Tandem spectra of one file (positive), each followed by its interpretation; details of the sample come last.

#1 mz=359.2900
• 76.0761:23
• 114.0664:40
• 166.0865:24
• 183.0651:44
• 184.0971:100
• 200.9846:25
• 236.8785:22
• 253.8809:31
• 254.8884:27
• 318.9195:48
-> By mass alone: 76.0761 C3H10NO+. No formula scored well. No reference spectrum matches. Retention 32 s.

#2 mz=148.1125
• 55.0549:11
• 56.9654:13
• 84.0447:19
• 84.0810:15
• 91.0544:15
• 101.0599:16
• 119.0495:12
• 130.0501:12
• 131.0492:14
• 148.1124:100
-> The ion is C10H14N+. Retention 48 s.

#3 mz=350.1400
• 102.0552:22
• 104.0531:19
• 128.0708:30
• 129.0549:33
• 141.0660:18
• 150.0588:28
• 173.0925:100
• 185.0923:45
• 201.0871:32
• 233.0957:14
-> By mass alone: 141.0660 C6H9N2O2+, 129.0549 C6H9O3+, 102.0552 C4H8NO2+. No formula scored well. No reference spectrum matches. Retention 43 s.

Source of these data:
Source: Homo sapiens
Instrument: Q Exactive
Study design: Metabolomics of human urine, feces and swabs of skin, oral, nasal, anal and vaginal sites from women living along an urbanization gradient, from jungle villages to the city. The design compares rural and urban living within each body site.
Clinical group: healthy
Material: urine
Method: C18 positive ESI, Q Exactive
Extract: methanol
Title: Amerindians UrbanizationGradient
